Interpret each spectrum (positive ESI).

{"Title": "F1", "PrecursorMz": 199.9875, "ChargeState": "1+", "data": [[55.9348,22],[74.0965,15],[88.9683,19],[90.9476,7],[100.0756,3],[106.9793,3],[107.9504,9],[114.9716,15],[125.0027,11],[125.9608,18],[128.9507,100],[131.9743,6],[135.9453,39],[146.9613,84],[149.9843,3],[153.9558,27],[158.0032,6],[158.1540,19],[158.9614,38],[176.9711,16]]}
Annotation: Likely inorganic or metal-containing ion. RT 343 s.

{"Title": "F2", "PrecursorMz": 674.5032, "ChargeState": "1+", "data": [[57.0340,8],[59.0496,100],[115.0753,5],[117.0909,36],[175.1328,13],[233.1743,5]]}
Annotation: Likely PPG (11), CC(O)COC(C)COC(C)COC(C)COC(C)COC(C)COC(C)COC(C)COC(C)COC(C)COC(C)CO (C33H68O12, [M+NH4]+). Likely class: Organooxygen compounds. RT 336 s.
Peaks: m/z 57.0340 C3H5O+; m/z 59.0496 C3H7O+; m/z 115.0753 C6H11O2+; m/z 117.0909 C6H13O2+; m/z 175.1328 C9H19O3+; m/z 233.1743 C12H25O4+
Chance of each structure for C33H68O12 [M+NH4]+: PPG (11), CC(O)COC(C)COC(C)COC(C)COC(C)COC(C)COC(C)COC(C)COC(C)COC(C)COC(C)CO, p=0.83; something else, p=0.17

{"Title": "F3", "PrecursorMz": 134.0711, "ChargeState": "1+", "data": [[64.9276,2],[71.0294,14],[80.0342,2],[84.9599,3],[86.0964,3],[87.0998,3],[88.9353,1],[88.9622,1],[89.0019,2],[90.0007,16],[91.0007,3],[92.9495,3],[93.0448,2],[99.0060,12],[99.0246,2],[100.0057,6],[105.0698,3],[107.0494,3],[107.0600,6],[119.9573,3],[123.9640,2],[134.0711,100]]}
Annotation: Ion formula C7H8N3+; adduct and structure open. This scan alone may not settle the call. RT 330 s.

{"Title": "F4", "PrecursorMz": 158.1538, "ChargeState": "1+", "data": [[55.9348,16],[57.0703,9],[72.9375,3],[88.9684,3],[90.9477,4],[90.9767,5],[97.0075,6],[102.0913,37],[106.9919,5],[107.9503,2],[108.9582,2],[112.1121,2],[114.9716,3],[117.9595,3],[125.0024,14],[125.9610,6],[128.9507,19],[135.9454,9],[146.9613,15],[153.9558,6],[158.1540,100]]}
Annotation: Ion C9H20NO+, likely [M+H]+ of C9H19NO; structure open. RT 338 s.

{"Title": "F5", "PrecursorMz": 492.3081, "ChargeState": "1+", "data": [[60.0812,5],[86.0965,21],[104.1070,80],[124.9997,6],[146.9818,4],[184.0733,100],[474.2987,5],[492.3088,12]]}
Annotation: Tentatively the lipid LPC 16:2 (C24H46NO7P, [M+H]+). RT 332 s.
Peaks: m/z 60.0812 C3H10N+; m/z 86.0965 C5H12N+; m/z 104.1070 C5H14NO+; m/z 124.9997 C2H6O4P+; m/z 184.0733 C5H15NO4P+; m/z 474.2987 C24H45NO6P+ (H2O lost); m/z 492.3088 C24H47NO7P+ precursor

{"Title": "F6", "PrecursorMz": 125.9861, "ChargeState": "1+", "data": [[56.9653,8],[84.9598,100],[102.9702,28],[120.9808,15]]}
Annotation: Reads as calcium adduct ion (CaC3H4NO2+). RT 331 s.

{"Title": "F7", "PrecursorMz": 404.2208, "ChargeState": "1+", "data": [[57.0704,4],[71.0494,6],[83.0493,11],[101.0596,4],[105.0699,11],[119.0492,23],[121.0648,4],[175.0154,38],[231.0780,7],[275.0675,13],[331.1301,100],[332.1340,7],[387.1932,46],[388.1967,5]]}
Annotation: Likely metal adduct ion. RT 328 s.

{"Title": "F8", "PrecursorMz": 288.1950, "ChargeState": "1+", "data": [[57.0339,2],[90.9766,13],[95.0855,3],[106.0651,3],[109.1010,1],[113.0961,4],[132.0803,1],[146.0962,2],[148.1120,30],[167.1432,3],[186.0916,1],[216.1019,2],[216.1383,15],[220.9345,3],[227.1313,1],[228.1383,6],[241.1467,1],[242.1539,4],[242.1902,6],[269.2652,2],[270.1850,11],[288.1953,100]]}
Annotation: Neutral losses: H2O to 270.1850, CH2O2 to 242.1902, C2H6O to 242.1539. By mass alone: 167.1432 C11H19O+, 148.1120 C10H14N+, 146.0962 C10H12N+, 113.0961 C7H13O+, 106.0651 C7H8N+, 95.0855 C7H11+, 57.0339 C3H5O+. RT 330 s.

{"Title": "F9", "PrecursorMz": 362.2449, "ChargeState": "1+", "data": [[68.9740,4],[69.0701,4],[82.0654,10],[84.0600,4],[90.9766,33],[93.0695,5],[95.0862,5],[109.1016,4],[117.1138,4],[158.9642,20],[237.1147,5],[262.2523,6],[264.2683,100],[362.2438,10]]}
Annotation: Likely the lipid SPBP 18:1;O2 (C18H38NO5P, [M+H-H2O]+). RT 338 s.
Peaks: m/z 82.0654 C5H8N+; m/z 93.0695 C7H9+; m/z 95.0862 C7H11+; m/z 109.1016 C8H13+; m/z 262.2523 C18H32N+ (H5O4P lost); m/z 264.2683 C18H34N+ (H3PO4 lost); m/z 362.2438 C18H37NO4P+ precursor

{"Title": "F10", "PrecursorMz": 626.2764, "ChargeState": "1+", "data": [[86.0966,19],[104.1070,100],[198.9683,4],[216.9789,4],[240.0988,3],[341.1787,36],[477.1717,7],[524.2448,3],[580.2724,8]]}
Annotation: By mass alone: 104.1070 C5H14NO+, 86.0966 C5H12N+. RT 342 s.

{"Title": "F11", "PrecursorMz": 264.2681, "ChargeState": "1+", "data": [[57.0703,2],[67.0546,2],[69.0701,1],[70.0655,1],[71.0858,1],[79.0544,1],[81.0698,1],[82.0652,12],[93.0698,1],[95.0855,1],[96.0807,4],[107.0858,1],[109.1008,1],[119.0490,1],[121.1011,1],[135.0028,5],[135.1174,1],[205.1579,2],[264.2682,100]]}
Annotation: Best ion formula, uncertain: C18H34N+. RT 337 s.
Peaks: m/z 57.0703 C4H9+; m/z 67.0546 C5H7+ (C13H27N lost); m/z 69.0701 C5H9+ (C13H25N lost); m/z 70.0655 C4H8N+ (C14H26 lost); m/z 71.0858 C5H11+ (C13H23N lost); m/z 79.0544 C6H7+ (C12H27N lost); m/z 81.0698 C6H9+ (C12H25N lost); m/z 82.0652 C5H8N+ (C13H26 lost); m/z 93.0698 C7H9+ (C11H25N lost); m/z 95.0855 C7H11+ (C11H23N lost); m/z 96.0807 C6H10N+ (C12H24 lost); m/z 107.0858 C8H11+ (C10H23N lost); m/z 109.1008 C8H13+ (C10H21N lost); m/z 121.1011 C9H13+ (C9H21N lost); m/z 135.1174 C10H15+ (C8H19N lost); m/z 264.2682 C18H34N+ precursor

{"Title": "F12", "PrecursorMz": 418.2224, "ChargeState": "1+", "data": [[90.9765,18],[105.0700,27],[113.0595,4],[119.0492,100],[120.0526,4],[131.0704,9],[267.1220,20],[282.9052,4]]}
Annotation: Ion C23H32NO6+, likely [M+NH4]+ of C23H28O6; structure open. RT 338 s.
Peaks: m/z 105.0700 C8H9+; m/z 113.0595 C6H9O2+; m/z 119.0492 C8H7O+; m/z 131.0704 C6H11O3+; m/z 267.1220 C14H19O5+ (C9H13NO lost)

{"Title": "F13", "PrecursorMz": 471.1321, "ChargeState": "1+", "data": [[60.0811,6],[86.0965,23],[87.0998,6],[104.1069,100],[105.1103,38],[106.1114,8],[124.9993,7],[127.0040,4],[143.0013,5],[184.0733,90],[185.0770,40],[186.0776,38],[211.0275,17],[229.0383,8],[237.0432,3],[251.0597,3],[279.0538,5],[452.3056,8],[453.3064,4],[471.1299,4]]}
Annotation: By mass alone: 104.1069 C5H14NO+, 86.0965 C5H12N+, 60.0811 C3H10N+. RT 339 s.

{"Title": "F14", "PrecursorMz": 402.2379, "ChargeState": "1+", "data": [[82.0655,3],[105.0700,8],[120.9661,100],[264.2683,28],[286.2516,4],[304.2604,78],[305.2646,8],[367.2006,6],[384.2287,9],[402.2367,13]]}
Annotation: Ion formula C18H38NNaO5P+; adduct and structure open. RT 337 s.

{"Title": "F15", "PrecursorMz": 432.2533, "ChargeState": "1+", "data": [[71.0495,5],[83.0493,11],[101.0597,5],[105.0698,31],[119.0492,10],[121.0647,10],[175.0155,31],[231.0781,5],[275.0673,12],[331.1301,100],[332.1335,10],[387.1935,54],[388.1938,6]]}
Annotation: By mass alone: 121.0647 C8H9O+, 105.0698 C8H9+, 83.0493 C5H7O+, 71.0495 C4H7O+. RT 329 s.

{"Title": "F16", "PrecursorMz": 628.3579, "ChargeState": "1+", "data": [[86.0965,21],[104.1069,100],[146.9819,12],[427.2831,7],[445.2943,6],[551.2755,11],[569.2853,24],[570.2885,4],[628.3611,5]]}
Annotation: Tentatively the lipid PC 22:2;O (C30H56NO9P, [M+Na]+). RT 330 s.
Peaks: m/z 86.0965 C5H12N+; m/z 104.1069 C5H14NO+; m/z 146.9819 C2H5NaO4P+; m/z 569.2853 C27H47NaO9P+ (C3H9N lost); m/z 628.3611 C30H56NNaO9P+ precursor

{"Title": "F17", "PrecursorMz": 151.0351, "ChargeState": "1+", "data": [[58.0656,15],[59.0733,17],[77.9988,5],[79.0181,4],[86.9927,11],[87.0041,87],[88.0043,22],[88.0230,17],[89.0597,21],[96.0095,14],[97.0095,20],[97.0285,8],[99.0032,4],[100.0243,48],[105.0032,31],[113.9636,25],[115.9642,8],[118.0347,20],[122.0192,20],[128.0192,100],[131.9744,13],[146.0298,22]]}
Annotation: Reads as magnesium adduct ion (MgC5H7N2O2+). RT 333 s.

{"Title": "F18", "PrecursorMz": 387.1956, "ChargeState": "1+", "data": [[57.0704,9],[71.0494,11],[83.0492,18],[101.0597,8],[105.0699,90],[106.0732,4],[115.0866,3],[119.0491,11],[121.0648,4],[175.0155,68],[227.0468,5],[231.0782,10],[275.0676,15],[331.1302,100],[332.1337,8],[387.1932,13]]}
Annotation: By mass alone: 105.0699 C8H9+, 101.0597 C5H9O2+, 83.0492 C5H7O+, 71.0494 C4H7O+, 57.0704 C4H9+. RT 328 s.

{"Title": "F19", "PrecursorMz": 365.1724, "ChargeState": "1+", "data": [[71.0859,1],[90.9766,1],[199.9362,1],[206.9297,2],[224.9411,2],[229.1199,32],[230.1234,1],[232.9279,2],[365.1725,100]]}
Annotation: Best ion formula, uncertain: C21H26NaO4+. This scan alone may not settle the call. RT 334 s.
Peaks: m/z 229.1199 C13H18NaO2+ (C8H8O2 lost); m/z 365.1725 C21H26NaO4+ precursor

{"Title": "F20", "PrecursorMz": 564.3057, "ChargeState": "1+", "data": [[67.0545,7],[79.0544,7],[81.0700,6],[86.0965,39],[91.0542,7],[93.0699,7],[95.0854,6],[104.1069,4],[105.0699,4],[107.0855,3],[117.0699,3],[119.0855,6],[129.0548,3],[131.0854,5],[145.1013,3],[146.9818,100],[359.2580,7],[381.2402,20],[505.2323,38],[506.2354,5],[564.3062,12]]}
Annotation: Likely the lipid LPC 20:5 (C28H48NO7P, [M+Na]+). RT 342 s.
Peaks: m/z 67.0545 C5H7+; m/z 79.0544 C6H7+; m/z 81.0700 C6H9+; m/z 86.0965 C5H12N+; m/z 91.0542 C7H7+; m/z 93.0699 C7H9+; m/z 95.0854 C7H11+; m/z 104.1069 C5H14NO+; m/z 105.0699 C8H9+; m/z 119.0855 C9H11+; m/z 131.0854 C10H11+; m/z 146.9818 C2H5NaO4P+; m/z 359.2580 C23H35O3+; m/z 505.2323 C25H39NaO7P+ (C3H9N lost); m/z 564.3062 C28H48NNaO7P+ precursor

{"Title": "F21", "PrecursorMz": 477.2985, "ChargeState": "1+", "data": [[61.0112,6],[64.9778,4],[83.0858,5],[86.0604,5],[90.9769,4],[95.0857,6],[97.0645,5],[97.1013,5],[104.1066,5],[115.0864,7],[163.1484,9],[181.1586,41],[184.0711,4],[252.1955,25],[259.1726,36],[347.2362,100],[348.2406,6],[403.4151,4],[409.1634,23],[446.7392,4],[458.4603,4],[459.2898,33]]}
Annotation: Best ion formula, uncertain: C29H42NaO4+. This ion alone may not settle the call. RT 331 s.
Peaks: m/z 83.0858 C6H11+; m/z 95.0857 C7H11+; m/z 97.0645 C6H9O+; m/z 97.1013 C7H13+; m/z 163.1484 C12H19+; m/z 181.1586 C12H21O+

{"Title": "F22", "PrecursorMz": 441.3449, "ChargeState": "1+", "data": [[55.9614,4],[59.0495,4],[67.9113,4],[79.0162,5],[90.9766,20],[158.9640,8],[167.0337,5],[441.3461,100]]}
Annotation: Best ion formula, uncertain: C26H46N2NaO2+. This ion alone may not settle the call. RT 335 s.
